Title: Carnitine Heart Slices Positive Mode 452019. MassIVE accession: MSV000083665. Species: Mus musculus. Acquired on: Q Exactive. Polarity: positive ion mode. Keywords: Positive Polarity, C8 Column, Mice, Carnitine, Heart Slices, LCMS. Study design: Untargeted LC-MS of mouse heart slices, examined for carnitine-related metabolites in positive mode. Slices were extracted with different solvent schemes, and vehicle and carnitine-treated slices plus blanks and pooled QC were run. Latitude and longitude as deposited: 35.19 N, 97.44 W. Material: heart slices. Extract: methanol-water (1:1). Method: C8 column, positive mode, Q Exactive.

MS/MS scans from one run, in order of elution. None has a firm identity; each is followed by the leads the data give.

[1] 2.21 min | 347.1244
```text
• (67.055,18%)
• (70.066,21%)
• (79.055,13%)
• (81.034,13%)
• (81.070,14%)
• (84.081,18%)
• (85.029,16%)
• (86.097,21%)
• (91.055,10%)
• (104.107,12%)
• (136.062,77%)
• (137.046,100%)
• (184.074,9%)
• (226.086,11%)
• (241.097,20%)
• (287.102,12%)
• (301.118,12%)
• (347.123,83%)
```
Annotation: Fragments with one fitting formula: 104.107 C5H14NO+, 91.055 C7H7+, 86.097 C5H12N+, 85.029 C4H5O2+, 84.081 C5H10N+, 81.070 C6H9+, 81.034 C5H5O+, 79.055 C6H7+, 70.066 C4H8N+, 67.055 C5H7+.

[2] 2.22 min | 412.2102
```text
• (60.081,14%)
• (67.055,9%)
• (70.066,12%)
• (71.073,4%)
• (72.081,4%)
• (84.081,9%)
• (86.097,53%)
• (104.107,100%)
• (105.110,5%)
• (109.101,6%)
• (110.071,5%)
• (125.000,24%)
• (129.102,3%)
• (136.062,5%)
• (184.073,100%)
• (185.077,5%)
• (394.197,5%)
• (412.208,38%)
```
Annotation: A weak lead: LPC 9:1;O, C17H34NO8P, [M+H]+.
Annotated peaks: 412.208 C17H35NO8P+ (precursor) | 184.073 C5H15NO4P+ | 136.062 C4H10NO4+ | 125.000 C2H6O4P+ | 109.101 C8H13+ | 104.107 C5H14NO+ | 86.097 C5H12N+ | 84.081 C5H10N+ | 72.081 C4H10N+ | 70.066 C4H8N+ | 67.055 C5H7+ | 60.081 C3H10N+

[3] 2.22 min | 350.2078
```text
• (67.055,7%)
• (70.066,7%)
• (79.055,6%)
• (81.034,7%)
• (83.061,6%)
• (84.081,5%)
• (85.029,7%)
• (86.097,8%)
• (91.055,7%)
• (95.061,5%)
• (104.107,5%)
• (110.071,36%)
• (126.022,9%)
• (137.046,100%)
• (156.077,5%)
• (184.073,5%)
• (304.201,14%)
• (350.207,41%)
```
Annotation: Fragments with one fitting formula: 156.077 C6H10N3O2+, 110.071 C5H8N3+, 104.107 C5H14NO+, 95.061 C5H7N2+, 91.055 C7H7+, 86.097 C5H12N+, 85.029 C4H5O2+, 84.081 C5H10N+, 83.061 C4H7N2+, 81.034 C5H5O+, 79.055 C6H7+, 70.066 C4H8N+, 67.055 C5H7+.

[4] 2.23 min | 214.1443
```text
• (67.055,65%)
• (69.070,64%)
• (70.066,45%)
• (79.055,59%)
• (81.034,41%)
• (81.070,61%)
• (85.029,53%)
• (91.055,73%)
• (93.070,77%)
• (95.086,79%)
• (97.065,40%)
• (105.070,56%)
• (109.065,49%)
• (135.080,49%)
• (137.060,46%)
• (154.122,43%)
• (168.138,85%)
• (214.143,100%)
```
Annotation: Tentative composition C11H20NO3+.
Annotated peaks: 214.143 C11H20NO3+ (precursor) | 168.138 C10H18NO+ (loss of CH2O2) | 154.122 C9H16NO+ (loss of C2H4O2) | 137.060 C8H9O2+ (loss of C3H11NO) | 135.080 C9H11O+ (loss of C2H9NO2) | 109.065 C7H9O+ | 105.070 C8H9+ | 97.065 C6H9O+ | 95.086 C7H11+ | 93.070 C7H9+ | 91.055 C7H7+ | 85.029 C4H5O2+ | 81.070 C6H9+ | 81.034 C5H5O+ | 79.055 C6H7+ | 70.066 C4H8N+ | 69.070 C5H9+ | 67.055 C5H7+

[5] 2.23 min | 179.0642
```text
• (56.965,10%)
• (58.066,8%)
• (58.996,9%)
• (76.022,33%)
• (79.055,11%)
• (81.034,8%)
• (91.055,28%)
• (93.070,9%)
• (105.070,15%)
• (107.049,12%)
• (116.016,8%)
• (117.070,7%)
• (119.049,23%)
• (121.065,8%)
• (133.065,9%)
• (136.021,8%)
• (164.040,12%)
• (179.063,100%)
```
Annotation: Tentative composition C9H11N2S+. This spectrum alone may not be enough to confirm it.
Annotated peaks: 179.063 C9H11N2S+ (precursor) | 164.040 C8H8N2S+• | 136.021 C7H6NS+ (loss of C2H5N) | 117.070 C9H9+ (loss of H2N2S) | 105.070 C8H9+ (loss of CH2N2S) | 93.070 C7H9+ (loss of C2H2N2S) | 91.055 C7H7+ (loss of C2H4N2S) | 79.055 C6H7+ | 76.022 C2H6NS+ | 58.996 C2H3S+ | 58.066 C3H8N+
Ranked candidates for C9H10N2S [M+H]+: 19% N,N-dimethyl-1,3-benzothiazol-2-amine, CN(C)c1nc2ccccc2s1 | 81% not listed

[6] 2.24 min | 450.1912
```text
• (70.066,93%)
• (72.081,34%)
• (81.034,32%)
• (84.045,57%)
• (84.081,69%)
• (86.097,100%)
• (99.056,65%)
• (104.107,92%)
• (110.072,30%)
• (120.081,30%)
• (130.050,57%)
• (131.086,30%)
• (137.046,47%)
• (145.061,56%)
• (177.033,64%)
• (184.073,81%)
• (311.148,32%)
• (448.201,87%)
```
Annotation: Fragments with one fitting formula: 145.061 C5H9N2O3+, 131.086 C10H11+, 130.050 C5H8NO3+, 120.081 C8H10N+, 110.072 C5H8N3+, 104.107 C5H14NO+, 99.056 C4H7N2O+, 86.097 C5H12N+, 84.081 C5H10N+, 84.045 C4H6NO+, 81.034 C5H5O+, 72.081 C4H10N+, 70.066 C4H8N+.

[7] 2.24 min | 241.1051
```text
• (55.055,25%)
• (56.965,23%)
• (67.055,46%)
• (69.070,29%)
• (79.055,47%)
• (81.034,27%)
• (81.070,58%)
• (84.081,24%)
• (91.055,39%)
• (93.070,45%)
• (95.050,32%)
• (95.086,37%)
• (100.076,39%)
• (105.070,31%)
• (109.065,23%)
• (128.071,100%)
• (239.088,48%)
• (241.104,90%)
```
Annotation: Fragments with one fitting formula: 105.070 C8H9+, 100.076 C5H10NO+, 95.086 C7H11+, 91.055 C7H7+, 84.081 C5H10N+, 81.070 C6H9+, 79.055 C6H7+, 69.070 C5H9+, 67.055 C5H7+, 55.055 C4H7+.

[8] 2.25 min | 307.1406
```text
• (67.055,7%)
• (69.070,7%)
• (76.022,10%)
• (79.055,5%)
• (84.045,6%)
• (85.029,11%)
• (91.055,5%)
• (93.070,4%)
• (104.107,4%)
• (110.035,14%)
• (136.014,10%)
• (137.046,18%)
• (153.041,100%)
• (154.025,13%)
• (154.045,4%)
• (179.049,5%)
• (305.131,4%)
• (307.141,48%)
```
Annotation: Fragments with one fitting formula: 110.035 C4H4N3O+, 85.029 C4H5O2+, 84.045 C4H6NO+, 69.070 C5H9+, 67.055 C5H7+.
